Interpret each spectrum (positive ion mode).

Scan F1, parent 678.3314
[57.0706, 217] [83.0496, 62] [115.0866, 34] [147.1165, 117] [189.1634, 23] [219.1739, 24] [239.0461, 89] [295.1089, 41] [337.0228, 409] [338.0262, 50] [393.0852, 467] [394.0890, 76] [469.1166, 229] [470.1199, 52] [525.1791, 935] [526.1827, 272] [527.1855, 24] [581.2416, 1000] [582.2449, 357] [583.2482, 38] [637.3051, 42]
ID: Fragments with one fitting formula: 147.1165 C11H15+, 83.0496 C5H7O+. Formula: undetermined. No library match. Eluted at 3384 s.

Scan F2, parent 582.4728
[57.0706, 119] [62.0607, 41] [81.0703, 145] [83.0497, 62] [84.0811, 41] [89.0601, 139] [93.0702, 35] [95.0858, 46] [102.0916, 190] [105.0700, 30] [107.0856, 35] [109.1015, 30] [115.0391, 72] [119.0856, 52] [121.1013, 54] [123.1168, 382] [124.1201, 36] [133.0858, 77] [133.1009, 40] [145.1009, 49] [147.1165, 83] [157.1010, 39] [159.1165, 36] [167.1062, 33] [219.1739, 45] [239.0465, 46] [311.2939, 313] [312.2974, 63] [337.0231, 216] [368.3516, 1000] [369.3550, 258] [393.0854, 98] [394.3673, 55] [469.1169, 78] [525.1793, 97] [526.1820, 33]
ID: Best ion formula, uncertain: C34H64NO6+. (p = 0.83). Eluted at 3383 s.
Peak assignments: m/z 394.3673 C25H48NO2+; m/z 368.3516 C23H46NO2+; m/z 311.2939 C20H39O2+; m/z 219.1739 C15H23O+; m/z 147.1165 C11H15+; m/z 145.1009 C11H13+; m/z 123.1168 C9H15+; m/z 121.1013 C9H13+; m/z 119.0856 C9H11+; m/z 115.0391 C5H7O3+; m/z 95.0858 C7H11+; m/z 83.0497 C5H7O+; m/z 81.0703 C6H9+; m/z 57.0706 C4H9+

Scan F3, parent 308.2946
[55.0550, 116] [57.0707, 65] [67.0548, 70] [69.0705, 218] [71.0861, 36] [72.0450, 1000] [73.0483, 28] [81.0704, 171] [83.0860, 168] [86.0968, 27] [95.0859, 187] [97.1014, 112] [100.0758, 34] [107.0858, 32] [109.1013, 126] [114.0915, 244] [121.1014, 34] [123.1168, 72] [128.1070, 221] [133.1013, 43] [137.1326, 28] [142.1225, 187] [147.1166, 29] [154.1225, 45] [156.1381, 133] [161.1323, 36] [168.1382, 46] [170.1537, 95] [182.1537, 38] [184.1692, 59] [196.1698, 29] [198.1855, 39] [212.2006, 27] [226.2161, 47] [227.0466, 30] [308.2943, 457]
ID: Tentatively the lipid FA 18:2 amide of dimethylamine (C20H37NO, [M+H]+). (p = 0.50). Eluted at 3382 s.
Peak assignments: m/z 308.2943 precursor; m/z 226.2161 C14H28NO+; m/z 184.1692 C11H22NO+; m/z 170.1537 C10H20NO+; m/z 168.1382 C10H18NO+; m/z 156.1381 C9H18NO+; m/z 154.1225 C9H16NO+; m/z 142.1225 C8H16NO+; m/z 133.1013 C10H13+; m/z 128.1070 C7H14NO+; m/z 123.1168 C9H15+; m/z 114.0915 C6H12NO+; m/z 109.1013 C8H13+; m/z 97.1014 C7H13+; m/z 95.0859 C7H11+; m/z 83.0860 C6H11+; m/z 81.0704 C6H9+; m/z 72.0450 C3H6NO+; m/z 69.0705 C5H9+; m/z 67.0548 C5H7+; m/z 57.0707 C4H9+; m/z 55.0550 C4H7+

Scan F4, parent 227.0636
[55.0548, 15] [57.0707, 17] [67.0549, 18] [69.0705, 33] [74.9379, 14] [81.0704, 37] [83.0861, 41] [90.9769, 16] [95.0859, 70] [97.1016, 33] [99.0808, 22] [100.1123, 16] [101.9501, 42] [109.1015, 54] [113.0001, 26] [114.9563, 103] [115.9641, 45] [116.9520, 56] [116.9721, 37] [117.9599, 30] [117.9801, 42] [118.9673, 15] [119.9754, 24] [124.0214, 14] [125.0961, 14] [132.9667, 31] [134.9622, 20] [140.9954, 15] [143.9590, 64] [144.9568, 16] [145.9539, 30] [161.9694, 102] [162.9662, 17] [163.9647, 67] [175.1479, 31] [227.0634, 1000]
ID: Formula: undetermined. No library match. Eluted at 3384 s.

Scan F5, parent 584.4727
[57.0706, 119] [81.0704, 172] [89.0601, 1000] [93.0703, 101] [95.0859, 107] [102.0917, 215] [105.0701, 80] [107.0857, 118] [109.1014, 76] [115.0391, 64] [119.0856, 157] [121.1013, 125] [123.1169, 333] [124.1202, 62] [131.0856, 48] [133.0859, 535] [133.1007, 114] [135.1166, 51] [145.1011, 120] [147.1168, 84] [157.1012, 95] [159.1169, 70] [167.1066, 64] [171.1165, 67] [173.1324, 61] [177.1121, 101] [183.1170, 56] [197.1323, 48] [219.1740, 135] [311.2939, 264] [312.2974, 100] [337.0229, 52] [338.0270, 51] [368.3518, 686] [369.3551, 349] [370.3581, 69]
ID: Best ion formula, uncertain: C30H66NO9+. (p = 0.75). Eluted at 3381 s.
Peak assignments: m/z 311.2939 C20H39O2+; m/z 219.1740 C15H23O+; m/z 197.1323 C15H17+; m/z 183.1170 C14H15+; m/z 177.1121 C8H17O4+; m/z 173.1324 C13H17+; m/z 171.1165 C13H15+; m/z 167.1066 C10H15O2+; m/z 159.1169 C12H15+; m/z 157.1012 C12H13+; m/z 147.1168 C11H15+; m/z 145.1011 C11H13+; m/z 135.1166 C10H15+; m/z 133.1007 C10H13+; m/z 133.0859 C6H13O3+; m/z 131.0856 C10H11+; m/z 123.1169 C9H15+; m/z 121.1013 C9H13+; m/z 119.0856 C9H11+; m/z 115.0391 C5H7O3+; m/z 109.1014 C8H13+; m/z 107.0857 C8H11+; m/z 105.0701 C8H9+; m/z 95.0859 C7H11+; m/z 93.0703 C7H9+; m/z 89.0601 C4H9O2+; m/z 81.0704 C6H9+; m/z 57.0706 C4H9+

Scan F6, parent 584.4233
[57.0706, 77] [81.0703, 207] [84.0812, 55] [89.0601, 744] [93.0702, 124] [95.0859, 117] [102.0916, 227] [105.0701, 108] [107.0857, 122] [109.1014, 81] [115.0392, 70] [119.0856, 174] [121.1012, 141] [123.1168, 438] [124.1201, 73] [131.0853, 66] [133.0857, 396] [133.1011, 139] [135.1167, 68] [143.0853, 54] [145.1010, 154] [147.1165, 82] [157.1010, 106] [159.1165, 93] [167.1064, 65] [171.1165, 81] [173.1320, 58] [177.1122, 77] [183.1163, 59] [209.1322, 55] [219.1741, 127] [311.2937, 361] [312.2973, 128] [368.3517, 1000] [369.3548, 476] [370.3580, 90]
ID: Fragments with one fitting formula: 157.1010 C12H13+, 147.1165 C11H15+, 145.1010 C11H13+, 143.0853 C11H11+, 135.1167 C10H15+, 133.1011 C10H13+, 133.0857 C6H13O3+, 131.0853 C10H11+, 123.1168 C9H15+, 121.1012 C9H13+, 119.0856 C9H11+, 115.0392 C5H7O3+, 109.1014 C8H13+, 107.0857 C8H11+, 105.0701 C8H9+, 102.0916 C5H12NO+, 95.0859 C7H11+, 93.0702 C7H9+, 89.0601 C4H9O2+, 84.0812 C5H10N+, 81.0703 C6H9+. Formula: undetermined. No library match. Eluted at 3384 s.

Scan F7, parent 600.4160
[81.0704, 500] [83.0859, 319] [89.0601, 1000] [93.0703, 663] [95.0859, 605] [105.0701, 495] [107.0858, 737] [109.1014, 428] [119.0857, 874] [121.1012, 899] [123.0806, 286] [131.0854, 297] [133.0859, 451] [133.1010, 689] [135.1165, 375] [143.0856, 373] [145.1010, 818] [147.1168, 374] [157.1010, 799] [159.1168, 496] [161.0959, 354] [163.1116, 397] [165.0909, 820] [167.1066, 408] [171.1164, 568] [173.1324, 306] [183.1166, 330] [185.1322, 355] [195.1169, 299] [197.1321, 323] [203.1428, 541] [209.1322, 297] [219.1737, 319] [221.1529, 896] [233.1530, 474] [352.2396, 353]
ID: Fragments with one fitting formula: 173.1324 C13H17+, 163.1116 C11H15O+, 161.0959 C11H13O+, 159.1168 C12H15+, 157.1010 C12H13+, 147.1168 C11H15+, 145.1010 C11H13+, 143.0856 C11H11+, 135.1165 C10H15+, 133.1010 C10H13+, 133.0859 C6H13O3+, 131.0854 C10H11+, 123.0806 C8H11O+, 121.1012 C9H13+, 119.0857 C9H11+, 109.1014 C8H13+, 107.0858 C8H11+, 105.0701 C8H9+, 95.0859 C7H11+, 93.0703 C7H9+, 89.0601 C4H9O2+, 83.0859 C6H11+, 81.0704 C6H9+. Formula: undetermined. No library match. Eluted at 3382 s.

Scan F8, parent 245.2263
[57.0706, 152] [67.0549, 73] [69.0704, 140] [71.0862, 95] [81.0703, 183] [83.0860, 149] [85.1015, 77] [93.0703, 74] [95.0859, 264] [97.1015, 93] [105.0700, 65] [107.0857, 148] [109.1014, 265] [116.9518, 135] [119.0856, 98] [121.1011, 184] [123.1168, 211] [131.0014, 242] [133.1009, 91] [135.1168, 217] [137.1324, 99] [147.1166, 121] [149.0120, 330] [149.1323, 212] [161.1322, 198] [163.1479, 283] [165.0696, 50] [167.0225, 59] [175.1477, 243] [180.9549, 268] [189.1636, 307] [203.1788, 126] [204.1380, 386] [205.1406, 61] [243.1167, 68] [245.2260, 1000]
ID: Ion formula C18H29+; adduct and structure open. (p = 1.00). Eluted at 3384 s.
Peak assignments: m/z 245.2260 precursor; m/z 203.1788 C15H23+; m/z 189.1636 C14H21+; m/z 175.1477 C13H19+; m/z 163.1479 C12H19+; m/z 161.1322 C12H17+; m/z 149.1323 C11H17+; m/z 147.1166 C11H15+; m/z 137.1324 C10H17+; m/z 135.1168 C10H15+; m/z 133.1009 C10H13+; m/z 123.1168 C9H15+; m/z 121.1011 C9H13+; m/z 119.0856 C9H11+; m/z 109.1014 C8H13+; m/z 107.0857 C8H11+; m/z 105.0700 C8H9+; m/z 97.1015 C7H13+; m/z 95.0859 C7H11+; m/z 93.0703 C7H9+; m/z 85.1015 C6H13+; m/z 83.0860 C6H11+; m/z 81.0703 C6H9+; m/z 71.0862 C5H11+; m/z 69.0704 C5H9+; m/z 67.0549 C5H7+; m/z 57.0706 C4H9+

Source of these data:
Sample origin: Nelumbo nucifera
MS platform: Q Exactive
Study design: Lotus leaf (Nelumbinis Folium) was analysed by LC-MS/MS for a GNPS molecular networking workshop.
Material: leaf
Method: Q Exactive
Data set: Workshop molecular network
Accession: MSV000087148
